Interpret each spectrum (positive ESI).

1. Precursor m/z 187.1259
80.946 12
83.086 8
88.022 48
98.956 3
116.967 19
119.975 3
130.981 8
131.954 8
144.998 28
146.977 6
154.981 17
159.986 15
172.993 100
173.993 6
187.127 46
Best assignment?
Likely formula C9H18N2S ([M+H]+, ion C9H19N2S+). Some main peaks are unassigned, so the spectrum may be mixed. The spectrum may be mixed. RT = 26.8 min Energy setting: 30.

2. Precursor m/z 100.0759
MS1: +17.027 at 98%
53.039 2 C4H5+ (loss of CH5NO)
55.055 12 C4H7+ (loss of CH3NO)
56.050 2 C3H6N+ (loss of C2H4O)
57.035 1 C3H5O+ (loss of C2H5N)
58.029 3 C2H4NO+ (loss of C3H6)
59.050 2 C3H7O+ (loss of C2H3N)
69.034 2 C4H5O+ (loss of CH5N)
71.050 3 C4H7O+ (loss of CH3N)
72.045 2 C3H6NO+ (loss of C2H4)
72.894 1
81.071 2
82.066 1 C5H8N+ (loss of H2O)
83.086 14
100.076 100 precursor
What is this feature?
Ion formula probably C5H10NO+. (p = 0.85). RT = 26.8 min Energy setting: 30.

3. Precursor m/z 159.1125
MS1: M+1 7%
72.045 100 C3H6NO+ (loss of C4H9NO)
72.938 13
90.948 4
114.055 46 C5H8NO2+ (loss of C2H7N)
116.967 7
130.982 12
131.974 6
141.958 6
144.998 15
156.998 4
Which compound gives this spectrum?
[M+H]+ of C7H14N2O2; a weak lead is N,N-dimethylmorpholine-4-carboxamide, CN(C)C(=O)N1CCOCC1 or something close to it. (p = 0.51). RT = 26.8 min Energy setting: 30.
Structure candidates for C7H14N2O2 [M+H]+, most likely first: N,N-dimethylmorpholine-4-carboxamide, CN(C)C(=O)N1CCOCC1, p=0.48; none of these, p=0.52

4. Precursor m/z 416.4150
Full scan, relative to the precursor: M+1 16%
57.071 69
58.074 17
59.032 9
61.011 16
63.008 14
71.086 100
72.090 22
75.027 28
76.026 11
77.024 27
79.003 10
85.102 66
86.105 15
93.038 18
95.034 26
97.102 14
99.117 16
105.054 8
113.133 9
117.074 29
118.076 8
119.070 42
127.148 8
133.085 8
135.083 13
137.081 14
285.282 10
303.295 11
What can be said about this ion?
Low-mass fragments fit 119.070 C5H11O3+, 113.133 C8H17+, 99.117 C7H15+, 97.102 C7H13+, 85.102 C6H13+, 77.024 C2H5O3+, 71.086 C5H11+. No formula scored well. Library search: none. RT = 26.8 min Energy setting: 30.

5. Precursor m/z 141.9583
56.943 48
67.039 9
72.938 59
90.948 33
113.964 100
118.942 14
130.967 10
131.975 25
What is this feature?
Reads as inorganic or metal-containing ion. (p = 0.80). RT = 26.8 min Energy setting: 30.

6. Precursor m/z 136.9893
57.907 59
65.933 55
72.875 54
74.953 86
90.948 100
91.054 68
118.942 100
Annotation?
Reads as inorganic or metal-containing ion. (p = 0.80). RT = 26.8 min Energy setting: 30.

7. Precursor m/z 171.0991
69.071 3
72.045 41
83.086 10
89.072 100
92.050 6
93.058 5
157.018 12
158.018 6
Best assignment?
Ion formula probably C12H12N+. The selected precursor is its M+1 isotope peak. RT = 26.9 min Energy setting: 30.

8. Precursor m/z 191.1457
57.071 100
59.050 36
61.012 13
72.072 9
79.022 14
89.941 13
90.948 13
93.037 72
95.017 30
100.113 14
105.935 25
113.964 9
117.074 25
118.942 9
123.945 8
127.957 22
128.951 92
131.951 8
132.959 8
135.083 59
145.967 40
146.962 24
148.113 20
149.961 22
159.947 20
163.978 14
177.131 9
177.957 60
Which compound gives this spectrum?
Mass differences fit C4H8 to 135.083. No formula scored well. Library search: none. RT = 26.9 min Energy setting: 30.

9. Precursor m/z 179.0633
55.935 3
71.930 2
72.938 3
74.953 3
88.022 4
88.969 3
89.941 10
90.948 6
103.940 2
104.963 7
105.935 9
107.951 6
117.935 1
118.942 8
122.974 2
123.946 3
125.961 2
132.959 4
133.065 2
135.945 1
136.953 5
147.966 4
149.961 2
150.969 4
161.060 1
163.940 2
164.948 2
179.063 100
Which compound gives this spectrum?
Reads as inorganic or metal-containing ion. (p = 0.80). RT = 26.9 min Energy setting: 30.

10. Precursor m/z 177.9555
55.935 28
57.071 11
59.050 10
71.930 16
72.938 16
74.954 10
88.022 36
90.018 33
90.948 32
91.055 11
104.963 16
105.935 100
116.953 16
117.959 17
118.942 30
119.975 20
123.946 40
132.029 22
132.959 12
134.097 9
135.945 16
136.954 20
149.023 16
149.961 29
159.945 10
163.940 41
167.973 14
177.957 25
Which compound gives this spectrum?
Reads as inorganic or metal-containing ion. (p = 0.80). RT = 26.9 min Energy setting: 30.

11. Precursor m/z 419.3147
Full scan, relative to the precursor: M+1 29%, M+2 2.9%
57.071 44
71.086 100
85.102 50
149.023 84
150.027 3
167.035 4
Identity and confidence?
Low-mass fragments fit 85.102 C6H13+, 71.086 C5H11+. No formula scored well. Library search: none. RT = 26.9 min Energy setting: 30.

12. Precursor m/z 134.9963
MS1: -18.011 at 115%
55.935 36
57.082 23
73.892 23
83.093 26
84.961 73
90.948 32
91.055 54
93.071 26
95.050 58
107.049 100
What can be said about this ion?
No formula scored well. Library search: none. RT = 26.9 min Energy setting: 30.

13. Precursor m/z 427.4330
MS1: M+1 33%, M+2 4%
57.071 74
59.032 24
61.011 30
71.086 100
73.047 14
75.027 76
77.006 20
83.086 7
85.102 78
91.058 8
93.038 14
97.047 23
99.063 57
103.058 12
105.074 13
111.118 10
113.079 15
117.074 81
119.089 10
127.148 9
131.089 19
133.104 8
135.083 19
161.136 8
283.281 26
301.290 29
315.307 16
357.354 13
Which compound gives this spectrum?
Low-mass fragments fit 111.118 C8H15+, 85.102 C6H13+, 83.086 C6H11+, 71.086 C5H11+. No formula scored well. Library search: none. RT = 26.9 min Energy setting: 30.

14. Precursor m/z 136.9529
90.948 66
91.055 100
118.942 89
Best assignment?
Reads as iron adduct ion (FeCH5O4+). A better scan would help confirm this. (p = 0.93). RT = 26.9 min Energy setting: 30.

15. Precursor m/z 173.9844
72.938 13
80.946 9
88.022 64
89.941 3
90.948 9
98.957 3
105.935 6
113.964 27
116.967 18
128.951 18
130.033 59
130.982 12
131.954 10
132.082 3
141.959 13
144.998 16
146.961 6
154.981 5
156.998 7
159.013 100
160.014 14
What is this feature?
Reads as inorganic or metal-containing ion. (p = 0.80). RT = 26.9 min Energy setting: 30.

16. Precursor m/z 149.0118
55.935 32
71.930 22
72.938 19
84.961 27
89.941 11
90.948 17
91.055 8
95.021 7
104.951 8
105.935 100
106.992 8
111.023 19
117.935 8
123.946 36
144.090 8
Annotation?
Reads as inorganic or metal-containing ion. (p = 0.80). RT = 26.9 min Energy setting: 30.

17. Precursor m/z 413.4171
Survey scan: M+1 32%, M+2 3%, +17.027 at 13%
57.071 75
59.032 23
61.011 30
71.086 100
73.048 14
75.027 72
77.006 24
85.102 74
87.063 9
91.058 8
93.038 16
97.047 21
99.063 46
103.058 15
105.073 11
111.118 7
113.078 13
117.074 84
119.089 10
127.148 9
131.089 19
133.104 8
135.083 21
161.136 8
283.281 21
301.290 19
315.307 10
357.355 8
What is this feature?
Low-mass fragments fit 127.148 C9H19+, 111.118 C8H15+, 85.102 C6H13+, 71.086 C5H11+. No formula scored well. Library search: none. RT = 26.9 min Energy setting: 30.

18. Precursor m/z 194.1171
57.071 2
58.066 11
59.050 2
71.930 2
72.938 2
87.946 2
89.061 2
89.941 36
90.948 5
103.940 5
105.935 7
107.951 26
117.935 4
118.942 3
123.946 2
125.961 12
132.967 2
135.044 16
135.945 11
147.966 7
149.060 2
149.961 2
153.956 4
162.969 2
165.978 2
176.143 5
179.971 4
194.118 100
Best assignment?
Ion formula probably C11H16NO2+. RT = 26.9 min Energy setting: 30.

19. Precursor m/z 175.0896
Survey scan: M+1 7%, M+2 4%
88.022 100 C3H6NS+ (loss of C4H9NO)
114.957 5
117.980 4
130.033 90 C5H8NOS+ (loss of C2H7N)
161.009 6
175.090 13 precursor
What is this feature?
Likely formula C7H14N2OS ([M+H]+, ion C7H15N2OS+). (p = 0.89). RT = 26.9 min Energy setting: 30.
Structure candidates for C7H14N2OS [M+H]+, most likely first: N,N-dimethylmorpholine-4-carbothioamide, CN(C)C(=S)N1CCOCC1, p=0.36; none of these, p=0.64

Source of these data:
Sample origin: Homo sapiens
Mass spectrometer: Agilent 6545 QTOF
Preparation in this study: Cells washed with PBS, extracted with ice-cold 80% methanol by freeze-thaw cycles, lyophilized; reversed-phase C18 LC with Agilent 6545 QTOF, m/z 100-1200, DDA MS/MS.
Run details: material: breast cancer cells; genotype: KDM2B knockdown (shKDM2B); extract: 80% methanol; strain: MDA-MB-231; chromatography: Reversed phase; Agilent InfityLab Poroshell 120 SB-C18 (100 x 2.1mm, 2.7um)
Data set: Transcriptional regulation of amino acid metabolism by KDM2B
